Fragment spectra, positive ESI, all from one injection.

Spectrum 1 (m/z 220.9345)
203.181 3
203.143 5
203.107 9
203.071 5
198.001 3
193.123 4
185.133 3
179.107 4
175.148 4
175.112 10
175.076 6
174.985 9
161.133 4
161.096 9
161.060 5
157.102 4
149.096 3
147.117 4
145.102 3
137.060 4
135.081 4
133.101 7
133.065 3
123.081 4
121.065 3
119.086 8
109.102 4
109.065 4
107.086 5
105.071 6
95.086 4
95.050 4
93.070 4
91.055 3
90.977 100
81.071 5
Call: Unassigned. RT = 0.5 min

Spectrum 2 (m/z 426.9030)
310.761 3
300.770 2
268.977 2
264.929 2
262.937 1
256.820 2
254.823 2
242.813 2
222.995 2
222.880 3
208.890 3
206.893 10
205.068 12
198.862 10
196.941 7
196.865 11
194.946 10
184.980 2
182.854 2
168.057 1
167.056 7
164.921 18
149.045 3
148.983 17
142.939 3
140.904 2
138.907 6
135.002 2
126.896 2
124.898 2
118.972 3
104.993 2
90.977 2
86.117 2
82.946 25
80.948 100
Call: Likely inorganic or metal-containing ion. Confidence 0.65. RT = 0.6 min

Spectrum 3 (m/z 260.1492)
243.121 15
243.086 61
242.102 7
225.111 44
225.076 100
207.102 28 C12H15O3+ (loss of 2 H2O + NH3)
207.065 35
197.081 33 C10H13O4+ (loss of C2H9NO)
189.092 12 C12H13O2+ (loss of H9NO3)
183.065 21 C9H11O4+ (loss of C3H11NO)
179.107 15 C11H15O2+ (loss of CH7NO3)
179.070 50 C10H11O3+ (loss of C2H11NO2)
165.091 16 C10H13O2+ (loss of C2H9NO3)
165.055 17 C9H9O3+ (loss of C3H13NO2)
163.076 9 C10H11O2+ (loss of C2H11NO3)
161.096 11 C11H13O+ (loss of CH9NO4)
161.060 10 C10H9O2+ (loss of C2H13NO3)
155.071 11 C8H11O3+ (loss of C4H11NO2)
153.055 8
151.076 16 C9H11O2+ (loss of C3H11NO3)
147.080 8 C10H11O+ (loss of C2H11NO4)
139.076 8 C8H11O2+ (loss of C4H11NO3)
137.096 8
137.060 22 C8H9O2+ (loss of C4H13NO3)
135.080 9
125.060 14 C7H9O2+ (loss of C5H13NO3)
123.081 8
119.086 9 C9H11+ (loss of C3H11NO5)
113.060 8 C6H9O2+ (loss of C6H13NO3)
111.044 10 C6H7O2+ (loss of C6H15NO3)
109.065 17 C7H9O+ (loss of C5H13NO4)
107.086 9 C8H11+ (loss of C4H11NO5)
99.045 25 C5H7O2+ (loss of C7H15NO3)
97.065 7 C6H9O+ (loss of C6H13NO4)
95.050 12 C6H7O+ (loss of C6H15NO4)
81.071 9 C6H9+ (loss of C6H13NO5)
Call: Ion C12H22NO5+, likely [M+NH4]+ of C12H18O5; structure open. Confidence 0.94. RT = 0.9 min

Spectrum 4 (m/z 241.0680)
241.069 100 C9H14NaO6+ precursor
223.096 36
223.059 24 C9H12NaO5+ (loss of H2O)
205.122 8
205.086 19
195.101 21
195.064 23
181.086 18
181.049 9 C9H9O4+ (loss of H5NaO2)
179.069 7 C8H12NaO3+ (loss of CH2O3)
177.091 30
177.055 15
167.070 10 C9H11O3+ (loss of H3NaO3)
163.075 22
159.081 11
153.091 8
153.054 10 C8H9O3+ (loss of CH5NaO3)
151.075 8
149.096 13
149.060 13 C9H9O2+ (loss of H5NaO4)
139.075 9 C8H11O2+ (loss of CH3NaO4)
137.060 11 C8H9O2+ (loss of CH5NaO4)
135.081 23
131.086 8
125.060 9 C7H9O2+ (loss of C2H5NaO4)
123.081 8
121.065 15 C8H9O+ (loss of CH5NaO5)
111.044 11 C6H7O2+ (loss of C3H7NaO4)
109.065 12 C7H9O+ (loss of C2H5NaO5)
107.086 12
105.070 7 C8H9+ (loss of CH5NaO6)
99.045 17 C5H7O2+ (loss of C4H7NaO4)
97.065 8 C6H9O+ (loss of C3H5NaO5)
95.050 13 C6H7O+ (loss of C3H7NaO5)
93.070 11 C7H9+ (loss of C2H5NaO6)
81.071 8 C6H9+ (loss of C3H5NaO6)
Call: Ion C9H14NaO6+, likely [M+Na]+ of C9H14O6; structure open. Confidence 0.88. RT = 2.3 min

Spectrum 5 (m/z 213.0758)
213.075 10 C10H13O5+ precursor
195.101 11
195.065 15 C10H11O4+ (loss of H2O)
177.091 11
177.055 5 C10H9O3+ (loss of 2 H2O)
167.107 5
167.070 47 C9H11O3+ (loss of CH2O2)
153.090 7
153.055 100 C8H9O3+ (loss of C2H4O2)
151.075 8 C9H11O2+ (loss of CH2O3)
149.096 9
149.060 16 C9H9O2+ (loss of CH2O2 + H2O)
139.075 22 C8H11O2+ (loss of C2H2O3)
137.060 3
135.081 8
135.044 6 C8H7O2+ (loss of C2H6O3)
131.086 4
125.060 12 C7H9O2+ (loss of C3H4O3)
123.081 6
121.101 3
121.065 22 C8H9O+ (loss of C2H4O4)
113.060 4
111.081 5 C7H11O+ (loss of C3H2O4)
111.044 10 C6H7O2+ (loss of C4H6O3)
109.065 9 C7H9O+ (loss of C3H4O4)
107.086 8 C8H11+ (loss of C2H2O5)
107.049 24 C7H7O+ (loss of C3H6O4)
99.044 12 C5H7O2+ (loss of C5H6O3)
97.065 7 C6H9O+ (loss of C4H4O4)
95.086 6 C7H11+ (loss of C3H2O5)
95.050 10 C6H7O+ (loss of C4H6O4)
93.070 13 C7H9+ (loss of C3H4O5)
91.055 5 C7H7+ (loss of C3H6O5)
83.050 4
81.070 4 C6H9+ (loss of C4H4O5)
79.055 6 C6H7+ (loss of C4H6O5)
Call: Ion C10H13O5+, likely [M+H]+ of C10H12O5; structure open. Confidence 0.80. RT = 2.5 min

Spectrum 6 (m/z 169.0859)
169.086 63 C9H13O3+ precursor
155.070 3
151.112 20
151.075 53 C9H11O2+ (loss of H2O)
151.040 2
141.091 36 C8H13O2+ (loss of CO)
141.055 3
137.060 13 C8H9O2+ (loss of CH4O)
133.101 6
133.065 7 C9H9O+ (loss of 2 H2O)
127.112 3
127.075 100 C7H11O2+ (loss of C2H2O)
127.039 2
125.096 2
123.117 8
123.081 55
123.044 8 C7H7O2+ (loss of C2H6O)
113.060 5 C6H9O2+ (loss of C3H4O)
111.081 8 C7H11O+ (loss of C2H2O2)
111.044 9 C6H7O2+ (loss of C3H6O)
109.102 17
109.065 79 C7H9O+ (loss of C2H4O2)
107.086 10 C8H11+ (loss of CH2O3)
105.070 13 C8H9+ (loss of CH2O2 + H2O)
99.081 6 C6H11O+ (loss of C3H2O2)
99.045 17 C5H7O2+ (loss of C4H6O)
97.065 4 C6H9O+ (loss of C3H4O2)
95.086 38 C7H11+ (loss of C2H2O3)
95.050 14 C6H7O+ (loss of C3H6O2)
93.070 8 C7H9+ (loss of C2H4O3)
91.055 5 C7H7+ (loss of C2H6O3)
85.065 13 C5H9O+ (loss of C4H4O2)
85.029 5 C4H5O2+ (loss of C5H8O)
83.050 7 C5H7O+ (loss of C4H6O2)
81.070 51 C6H9+ (loss of C3H4O3)
79.055 13 C6H7+ (loss of C3H6O3)
Call: The ion is C9H13O3+. This scan alone may not settle the call. Confidence 0.98. RT = 4.4 min

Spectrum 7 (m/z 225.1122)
225.112 28 C12H17O4+ precursor
207.136 12
207.102 75 C12H15O3+ (loss of H2O)
189.127 7
189.091 15 C12H13O2+ (loss of 2 H2O)
179.107 100 C11H15O2+ (loss of CH2O2)
179.072 9 C10H11O3+ (loss of C2H6O)
167.070 17 C9H11O3+ (loss of C3H6O)
165.091 41 C10H13O2+ (loss of C2H4O2)
161.096 32 C11H13O+ (loss of CH2O2 + H2O)
151.112 9 C10H15O+ (loss of C2H2O3)
151.075 22 C9H11O2+ (loss of C3H6O2)
149.096 9
147.080 16 C10H11O+ (loss of C2H6O3)
137.096 19
137.060 9 C8H9O2+ (loss of C4H8O2)
133.101 17
125.060 8 C7H9O2+ (loss of C5H8O2)
123.081 18
121.101 7
121.065 10 C8H9O+ (loss of C4H8O3)
119.086 23 C9H11+ (loss of C3H6O4)
113.060 8 C6H9O2+ (loss of C6H8O2)
111.044 12 C6H7O2+ (loss of C6H10O2)
109.101 8 C8H13+ (loss of C4H4O4)
109.065 25 C7H9O+ (loss of C5H8O3)
107.086 12 C8H11+ (loss of C4H6O4)
107.049 15 C7H7O+ (loss of C5H10O3)
105.070 13 C8H9+ (loss of C4H8O4)
99.044 18 C5H7O2+ (loss of C7H10O2)
97.065 8 C6H9O+ (loss of C6H8O3)
95.086 10 C7H11+ (loss of C5H6O4)
95.050 17 C6H7O+ (loss of C6H10O3)
93.070 10 C7H9+ (loss of C5H8O4)
91.055 8 C7H7+ (loss of C5H10O4)
81.070 8 C6H9+ (loss of C6H8O4)
Call: Ion C12H17O4+, likely [M+H]+ of C12H16O4; structure open. Confidence 0.89. RT = 4.4 min

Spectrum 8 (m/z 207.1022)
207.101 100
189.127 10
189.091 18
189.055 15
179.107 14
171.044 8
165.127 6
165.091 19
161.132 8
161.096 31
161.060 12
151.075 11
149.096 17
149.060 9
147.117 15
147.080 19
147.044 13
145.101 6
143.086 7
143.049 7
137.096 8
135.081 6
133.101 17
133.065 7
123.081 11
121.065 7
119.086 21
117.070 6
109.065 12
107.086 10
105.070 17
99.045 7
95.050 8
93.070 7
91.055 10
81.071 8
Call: Losses from the precursor: CH2O2 to 161.096, C2H6O to 161.060, C2H4O2 to 147.080, CH2O2 + H2O to 143.086. By mass alone: 161.096 C11H13O+, 147.117 C11H15+, 147.080 C10H11O+, 145.101 C11H13+, 143.086 C11H11+, 121.065 C8H9O+, 119.086 C9H11+, 117.070 C9H9+, 109.065 C7H9O+, 107.086 C8H11+, 105.070 C8H9+, 99.045 C5H7O2+, 95.050 C6H7O+, 93.070 C7H9+, 91.055 C7H7+, 81.071 C6H9+. Commonly read as 91.055 (benzyl or tropylium), though other structures fit. RT = 4.8 min

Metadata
Study organism: Lingulodinium
Instrument: Q Exactive
Preparation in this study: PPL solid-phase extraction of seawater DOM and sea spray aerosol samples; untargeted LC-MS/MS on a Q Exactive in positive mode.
Material: sea spray aerosol (PPL extracted)
Method: positive mode
Setting: coastal pier, red tide bloom
Title: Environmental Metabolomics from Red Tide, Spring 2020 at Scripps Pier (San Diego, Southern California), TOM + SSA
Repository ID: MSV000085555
